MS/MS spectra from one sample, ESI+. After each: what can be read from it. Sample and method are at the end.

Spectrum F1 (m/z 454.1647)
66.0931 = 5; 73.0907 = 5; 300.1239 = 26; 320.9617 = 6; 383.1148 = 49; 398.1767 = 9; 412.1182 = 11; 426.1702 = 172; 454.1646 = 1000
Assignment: Tentative composition C28H24NO5+. Collision energy 27.5.
Peak assignments: 300.1239 C17H18NO4+ | 383.1148 C24H17NO4+• | 398.1767 C26H24NO3+ | 412.1182 C25H18NO5+ | 426.1702 C27H24NO4+ | 454.1646 C28H24NO5+ (precursor)
Structure candidates for C28H23NO5 [M+H]+, most likely first: CCOc1ccc2cc(-c3ccc4oc(=O)cc(-c5ccc(N(C)C)cc5)c4c3)c(=O)oc2c1 0.11 | none of these 0.89

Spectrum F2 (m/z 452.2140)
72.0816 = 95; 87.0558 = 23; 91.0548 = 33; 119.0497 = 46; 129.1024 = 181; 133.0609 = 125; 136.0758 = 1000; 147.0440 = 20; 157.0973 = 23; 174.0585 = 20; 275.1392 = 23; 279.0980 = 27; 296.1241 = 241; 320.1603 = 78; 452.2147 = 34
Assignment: C20H30N5O7+; most likely C20H29N5O7 as [M+H]+. No structure assigned. Collision energy 27.5.
Peak assignments: 72.0816 C4H10N+ | 119.0497 C8H7O+ | 129.1024 C6H13N2O+ | 133.0609 C4H9N2O3+ | 136.0758 C8H10NO+ | 296.1241 C13H18N3O5+ | 320.1603 C16H22N3O4+ | 452.2147 C20H30N5O7+ (precursor)

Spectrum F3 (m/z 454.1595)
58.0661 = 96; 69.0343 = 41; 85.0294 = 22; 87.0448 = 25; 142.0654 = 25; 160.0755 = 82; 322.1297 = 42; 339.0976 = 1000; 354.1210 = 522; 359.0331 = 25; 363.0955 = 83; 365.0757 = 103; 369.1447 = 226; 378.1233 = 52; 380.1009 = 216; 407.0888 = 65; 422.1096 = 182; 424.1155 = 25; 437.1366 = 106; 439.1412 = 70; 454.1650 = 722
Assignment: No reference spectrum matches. Ranked ion formulas (unconfirmed): C23H24N3O7+ (score 0.33, explains 64%); C21H25N3NaO7+ (score 0.12, explains 66%). Collision energy 27.5.

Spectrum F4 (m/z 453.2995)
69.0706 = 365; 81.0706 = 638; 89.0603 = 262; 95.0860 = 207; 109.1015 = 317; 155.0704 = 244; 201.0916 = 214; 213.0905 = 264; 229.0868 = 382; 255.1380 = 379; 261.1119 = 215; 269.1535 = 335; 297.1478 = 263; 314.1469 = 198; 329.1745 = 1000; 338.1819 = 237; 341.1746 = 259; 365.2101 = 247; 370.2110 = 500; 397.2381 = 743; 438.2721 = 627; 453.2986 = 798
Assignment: Tentative composition C29H41O4+. Collision energy 27.5.
Peak assignments: 69.0706 C5H9+ | 81.0706 C6H9+ | 95.0860 C7H11+ | 109.1015 C8H13+ | 155.0704 C8H11O3+ | 201.0916 C13H13O2+ | 213.0905 C14H13O2+ | 229.0868 C14H13O3+ | 255.1380 C17H19O2+ | 261.1119 C15H17O4+ | 269.1535 C18H21O2+ | 297.1478 C19H21O3+ | 329.1745 C20H25O4+ | 341.1746 C21H25O4+ | 365.2101 C24H29O3+ | 397.2381 C25H33O4+ | 453.2986 C29H41O4+ (precursor)
Structure candidates for C29H40O4 [M+H]+, most likely first: COC(=O)C1c2cc(O)cc(CC=C(C)CCC=C(C)C)c2OC2(C)C=CC(C(C)C)CC12 0.12 | COC(=O)CC12C(=O)C(CC=C(C)CCC=C(C)C)=CC(=O)C1CC=C(C)C2CC=C(C)C 0.06 | none of these 0.82

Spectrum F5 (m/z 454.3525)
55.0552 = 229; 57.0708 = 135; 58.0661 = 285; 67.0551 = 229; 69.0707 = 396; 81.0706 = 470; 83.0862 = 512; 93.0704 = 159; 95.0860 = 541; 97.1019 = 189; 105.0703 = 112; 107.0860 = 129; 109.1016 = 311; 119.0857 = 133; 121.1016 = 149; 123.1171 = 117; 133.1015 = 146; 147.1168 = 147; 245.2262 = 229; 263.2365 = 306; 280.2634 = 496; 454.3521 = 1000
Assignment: C26H48NO5+; most likely C26H47NO5 as [M+H]+. No structure assigned. Class: Fatty Acyls. Collision energy 27.5.
Peak assignments: 55.0552 C4H7+ | 57.0708 C4H9+ | 58.0661 C3H8N+ | 67.0551 C5H7+ | 69.0707 C5H9+ | 81.0706 C6H9+ | 83.0862 C6H11+ | 93.0704 C7H9+ | 95.0860 C7H11+ | 97.1019 C7H13+ | 105.0703 C8H9+ | 107.0860 C8H11+ | 109.1016 C8H13+ | 119.0857 C9H11+ | 121.1016 C9H13+ | 123.1171 C9H15+ | 133.1015 C10H13+ | 147.1168 C11H15+ | 245.2262 C18H29+ | 263.2365 C18H31O+ | 280.2634 C18H34NO+ | 454.3521 C26H48NO5+ (precursor)

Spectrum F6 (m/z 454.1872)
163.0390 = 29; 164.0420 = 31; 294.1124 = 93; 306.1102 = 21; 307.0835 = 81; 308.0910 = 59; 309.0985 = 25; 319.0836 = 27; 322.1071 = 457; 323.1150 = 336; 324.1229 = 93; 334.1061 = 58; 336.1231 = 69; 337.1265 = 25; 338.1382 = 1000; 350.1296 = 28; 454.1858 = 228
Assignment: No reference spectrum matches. Ranked ion formulas (unconfirmed): C25H28NO7+ (score 0.18, explains 89%). Collision energy 27.5.

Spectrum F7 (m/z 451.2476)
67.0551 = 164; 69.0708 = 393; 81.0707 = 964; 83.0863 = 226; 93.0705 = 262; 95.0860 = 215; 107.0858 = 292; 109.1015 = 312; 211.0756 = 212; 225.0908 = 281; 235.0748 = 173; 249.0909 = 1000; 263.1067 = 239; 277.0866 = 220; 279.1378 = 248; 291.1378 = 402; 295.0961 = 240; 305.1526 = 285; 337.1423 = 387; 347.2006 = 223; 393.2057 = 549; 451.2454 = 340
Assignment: Tentative composition C28H35O5+. Collision energy 27.5.
Peak assignments: 67.0551 C5H7+ | 69.0708 C5H9+ | 81.0707 C6H9+ | 83.0863 C6H11+ | 93.0705 C7H9+ | 95.0860 C7H11+ | 107.0858 C8H11+ | 109.1015 C8H13+ | 211.0756 C14H11O2+ | 225.0908 C15H13O2+ | 235.0748 C16H11O2+ | 249.0909 C17H13O2+ | 263.1067 C18H15O2+ | 277.0866 C18H13O3+ | 279.1378 C19H19O2+ | 291.1378 C20H19O2+ | 295.0961 C18H15O4+ | 305.1526 C21H21O2+ | 337.1423 C21H21O4+ | 347.2006 C24H27O2+ | 393.2057 C25H29O4+ | 451.2454 C28H35O5+ (precursor)

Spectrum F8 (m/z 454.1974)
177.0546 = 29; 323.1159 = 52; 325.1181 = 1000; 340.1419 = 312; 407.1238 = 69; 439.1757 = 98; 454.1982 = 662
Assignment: Tentative composition C24H28N3O6+. Collision energy 27.5.
Peak assignments: 325.1181 C18H17N2O4+ | 340.1419 C19H20N2O4+• | 454.1982 C24H28N3O6+ (precursor)

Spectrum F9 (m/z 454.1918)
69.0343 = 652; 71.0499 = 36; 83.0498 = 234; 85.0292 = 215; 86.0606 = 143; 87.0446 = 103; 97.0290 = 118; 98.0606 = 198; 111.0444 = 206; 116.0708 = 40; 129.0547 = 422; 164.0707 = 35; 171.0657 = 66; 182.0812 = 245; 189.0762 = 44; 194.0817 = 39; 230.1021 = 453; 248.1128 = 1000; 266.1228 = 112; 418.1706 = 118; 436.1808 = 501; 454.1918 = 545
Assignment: C18H32NO12+; most likely C18H31NO12 as [M+H]+. No structure assigned. Collision energy 27.5.
Peak assignments: 69.0343 C4H5O+ | 83.0498 C5H7O+ | 85.0292 C4H5O2+ | 86.0606 C4H8NO+ | 87.0446 C4H7O2+ | 97.0290 C5H5O2+ | 98.0606 C5H8NO+ | 111.0444 C6H7O2+ | 116.0708 C5H10NO2+ | 129.0547 C6H9O3+ | 171.0657 C8H11O4+ | 182.0812 C9H12NO3+ | 189.0762 C8H13O5+ | 230.1021 C10H16NO5+ | 248.1128 C10H18NO6+ | 266.1228 C10H20NO7+ | 418.1706 C18H28NO10+ | 436.1808 C18H30NO11+ | 454.1918 C18H32NO12+ (precursor)

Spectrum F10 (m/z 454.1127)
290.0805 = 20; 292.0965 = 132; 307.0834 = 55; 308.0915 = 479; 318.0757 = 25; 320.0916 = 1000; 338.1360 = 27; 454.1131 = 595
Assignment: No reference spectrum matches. Ranked ion formulas (unconfirmed): C23H20NO9+ (score 0.85, explains 95%). Assuming C23H20NO9+: assigned ions: 320.0916 C19H14NO4+, 308.0915 C18H14NO4+, 292.0965 C18H14NO3+. Collision energy 27.5.

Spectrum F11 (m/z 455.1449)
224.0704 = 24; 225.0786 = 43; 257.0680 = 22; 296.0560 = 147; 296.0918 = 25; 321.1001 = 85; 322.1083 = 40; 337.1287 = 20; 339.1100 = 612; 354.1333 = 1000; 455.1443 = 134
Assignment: Probably not a sample metabolite as such: iron adduct ion, FeC16H33NO10+. Collision energy 27.5.

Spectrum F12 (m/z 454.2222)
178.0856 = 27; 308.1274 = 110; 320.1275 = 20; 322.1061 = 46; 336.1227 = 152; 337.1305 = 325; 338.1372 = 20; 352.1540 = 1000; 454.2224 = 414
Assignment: Tentative composition C26H32NO6+. Collision energy 27.5.
Peak assignments: 308.1274 C19H18NO3+ | 336.1227 C20H18NO4+ | 337.1305 C20H19NO4+• | 352.1540 C21H22NO4+ | 454.2224 C26H32NO6+ (precursor)

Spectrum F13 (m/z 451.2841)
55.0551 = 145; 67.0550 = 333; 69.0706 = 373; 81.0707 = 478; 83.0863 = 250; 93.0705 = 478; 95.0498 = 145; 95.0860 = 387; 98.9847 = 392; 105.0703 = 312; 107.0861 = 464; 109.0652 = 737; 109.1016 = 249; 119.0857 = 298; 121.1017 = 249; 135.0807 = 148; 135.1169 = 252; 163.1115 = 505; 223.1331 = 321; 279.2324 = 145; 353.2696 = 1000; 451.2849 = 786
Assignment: Tentative composition C29H39O4+. Collision energy 27.5.
Peak assignments: 55.0551 C4H7+ | 67.0550 C5H7+ | 69.0706 C5H9+ | 81.0707 C6H9+ | 83.0863 C6H11+ | 93.0705 C7H9+ | 95.0498 C6H7O+ | 95.0860 C7H11+ | 105.0703 C8H9+ | 107.0861 C8H11+ | 109.0652 C7H9O+ | 109.1016 C8H13+ | 119.0857 C9H11+ | 121.1017 C9H13+ | 135.0807 C9H11O+ | 135.1169 C10H15+ | 163.1115 C11H15O+ | 223.1331 C13H19O3+ | 279.2324 C18H31O2+ | 451.2849 C29H39O4+ (precursor)

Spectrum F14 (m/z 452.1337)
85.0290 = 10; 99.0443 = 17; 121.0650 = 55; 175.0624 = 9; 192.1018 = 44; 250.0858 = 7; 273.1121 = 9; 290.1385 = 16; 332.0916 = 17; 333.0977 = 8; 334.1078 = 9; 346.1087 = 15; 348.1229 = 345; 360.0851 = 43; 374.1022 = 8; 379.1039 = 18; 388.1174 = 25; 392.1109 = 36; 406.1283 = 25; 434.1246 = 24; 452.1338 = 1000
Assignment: Tentative composition C24H22NO8+. Collision energy 27.5.
Peak assignments: 99.0443 C5H7O2+ | 121.0650 C8H9O+ | 192.1018 C11H14NO2+ | 332.0916 C20H14NO4+ | 346.1087 C21H16NO4+ | 348.1229 C21H18NO4+ | 360.0851 C18H16O8+• | 388.1174 C23H18NO5+ | 406.1283 C23H20NO6+ | 434.1246 C24H20NO7+ | 452.1338 C24H22NO8+ (precursor)
Structure candidates for C24H21NO8 [M+H]+, most likely first: COc1cc(C=C2CCc3c2oc2cc(NC(=O)C(=O)O)ccc2c3=O)cc(OC)c1OC 0.20 | COC(=O)C1=C(C(=O)OC)C2(C(=O)OC)c3ccccc3C1N2c1ccc(C(=O)OC)cc1 0.12 | COC(=O)CNc1c2c(c(-c3ccc4c(c3)OCO4)c3cc(OC)c(OC)cc13)C(=O)OC2 0.09 | none of these 0.59

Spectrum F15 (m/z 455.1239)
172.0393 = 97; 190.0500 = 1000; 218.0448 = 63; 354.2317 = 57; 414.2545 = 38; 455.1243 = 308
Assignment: Tentative composition C26H19N2O6+. Collision energy 27.5.
Peak assignments: 172.0393 C10H6NO2+ | 190.0500 C10H8NO3+ | 218.0448 C11H8NO4+ | 455.1243 C26H19N2O6+ (precursor)

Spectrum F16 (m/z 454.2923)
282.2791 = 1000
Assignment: C21H45NO7P+; most likely C21H44NO7P as [M+H]+. No structure assigned. Class: Glycerophospholipids. Collision energy 27.5.
Peak assignments: 282.2791 C18H36NO+
Structure candidates for C21H44NO7P [M+H]+, most likely first: GPNAE 16:0, CCCCCCCCCCCCCCCC(=O)NCCOP(=O)(O)OCC(O)CO 0.42 | none of these 0.58

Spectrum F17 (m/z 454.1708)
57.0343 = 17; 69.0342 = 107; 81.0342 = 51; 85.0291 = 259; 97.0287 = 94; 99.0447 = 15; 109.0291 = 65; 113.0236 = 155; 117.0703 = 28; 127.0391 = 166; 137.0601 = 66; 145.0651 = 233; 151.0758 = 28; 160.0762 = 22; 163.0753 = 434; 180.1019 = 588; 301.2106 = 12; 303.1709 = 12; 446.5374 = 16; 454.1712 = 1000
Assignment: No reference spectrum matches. Ranked ion formulas (unconfirmed): C21H28NO10+ (score 0.87, explains 90%). Assuming C21H28NO10+: main product ions: 180.1019 C10H14NO2+, 163.0753 C10H11O2+, 151.0758 C9H11O2+, 145.0651 C10H9O+, 137.0601 C8H9O2+, 127.0391 C6H7O3+, 117.0703 C9H9+, 113.0236 C5H5O3+, 109.0291 C6H5O2+, 97.0287 C5H5O2+, 85.0291 C4H5O2+, 81.0342 C5H5O+, 69.0342 C4H5O+. Collision energy 27.5.

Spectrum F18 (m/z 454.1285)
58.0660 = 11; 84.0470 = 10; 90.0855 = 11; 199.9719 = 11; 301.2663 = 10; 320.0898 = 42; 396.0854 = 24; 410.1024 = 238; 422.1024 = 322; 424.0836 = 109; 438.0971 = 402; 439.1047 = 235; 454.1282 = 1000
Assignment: Tentative composition C27H20NO6+. Collision energy 27.5.
Peak assignments: 396.0854 C24H14NO5+ | 410.1024 C25H16NO5+ | 422.1024 C26H16NO5+ | 424.0836 C25H14NO6+ | 438.0971 C26H16NO6+ | 439.1047 C26H17NO6+• | 454.1282 C27H20NO6+ (precursor)
Structure candidates for C27H19NO6 [M+H]+, most likely first: COc1cc(-c2c3c4ccccc4oc(=O)c3n3ccc4cc(O)c(OC)cc4c23)ccc1O 0.16 | COc1cc2c(cc1O)oc(=O)c1c2c(-c2ccccc2)c2c3cc(OC)c(O)cc3ccn21 0.04 | CN(C)c1ccc2c(-c3ccc(C(=O)O)cc3C(=O)O)c3ccc4cc(=O)ccc4c3oc2c1 0.03 | none of these 0.77

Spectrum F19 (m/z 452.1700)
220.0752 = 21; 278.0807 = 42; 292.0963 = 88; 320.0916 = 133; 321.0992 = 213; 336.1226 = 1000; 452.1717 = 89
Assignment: C25H26NO7+; most likely C25H26NO7 as [M]+. No structure assigned. Collision energy 27.5.
Peak assignments: 278.0807 C17H12NO3+ | 292.0963 C18H14NO3+ | 320.0916 C19H14NO4+ | 321.0992 C19H15NO4+• | 336.1226 C20H18NO4+ | 452.1717 C25H26NO7+ (precursor)

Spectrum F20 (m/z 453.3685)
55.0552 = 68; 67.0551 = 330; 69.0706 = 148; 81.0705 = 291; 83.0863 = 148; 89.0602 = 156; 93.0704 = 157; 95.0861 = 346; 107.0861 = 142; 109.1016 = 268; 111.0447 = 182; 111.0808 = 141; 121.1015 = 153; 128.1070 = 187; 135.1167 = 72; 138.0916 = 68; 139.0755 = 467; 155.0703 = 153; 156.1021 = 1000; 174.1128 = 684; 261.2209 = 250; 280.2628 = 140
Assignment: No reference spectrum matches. Ranked ion formulas (unconfirmed): C26H49N2O4+ (score 0.73, explains 90%). If right, neutral C26H48N2O4, [M+H]+. Assuming C26H49N2O4+: main product ions: 280.2628 C18H34NO+, 261.2209 C18H29O+, 174.1128 C8H16NO3+, 156.1021 C8H14NO2+, 155.0703 C8H11O3+, 139.0755 C8H11O2+, 138.0916 C8H12NO+, 135.1167 C10H15+, 128.1070 C7H14NO+, 121.1015 C9H13+, 111.0808 C7H11O+, 111.0447 C6H7O2+, 109.1016 C8H13+, 107.0861 C8H11+, 95.0861 C7H11+, 93.0704 C7H9+, 83.0863 C6H11+, 81.0705 C6H9+, 69.0706 C5H9+, 67.0551 C5H7+, 55.0552 C4H7+. Collision energy 27.5.

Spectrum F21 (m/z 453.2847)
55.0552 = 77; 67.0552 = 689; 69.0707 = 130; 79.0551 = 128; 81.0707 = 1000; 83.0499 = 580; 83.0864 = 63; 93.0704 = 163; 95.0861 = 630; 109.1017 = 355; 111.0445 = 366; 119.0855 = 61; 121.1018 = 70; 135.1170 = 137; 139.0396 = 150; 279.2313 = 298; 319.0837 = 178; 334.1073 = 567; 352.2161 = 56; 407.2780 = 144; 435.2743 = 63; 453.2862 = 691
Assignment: C25H41O7+; most likely C25H40O7 as [M+H]+. No structure assigned. Collision energy 27.5.
Peak assignments: 55.0552 C4H7+ | 67.0552 C5H7+ | 69.0707 C5H9+ | 79.0551 C6H7+ | 81.0707 C6H9+ | 83.0499 C5H7O+ | 83.0864 C6H11+ | 93.0704 C7H9+ | 95.0861 C7H11+ | 109.1017 C8H13+ | 111.0445 C6H7O2+ | 119.0855 C9H11+ | 121.1018 C9H13+ | 135.1170 C10H15+ | 139.0396 C7H7O3+ | 279.2313 C18H31O2+ | 407.2780 C24H39O5+ | 435.2743 C25H39O6+ | 453.2862 C25H41O7+ (precursor)

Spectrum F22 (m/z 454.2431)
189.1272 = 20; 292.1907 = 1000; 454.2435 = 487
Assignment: C23H36NO8+; most likely C23H35NO8 as [M+H]+. No structure assigned. Collision energy 27.5.
Peak assignments: 292.1907 C17H26NO3+ | 454.2435 C23H36NO8+ (precursor)

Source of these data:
Organism listed for the study: Coptis chinensis
Mass spectrometer: Q Exactive
Study: Reference metabolome of Coptis chinensis, several tissues, redundant spectra removed
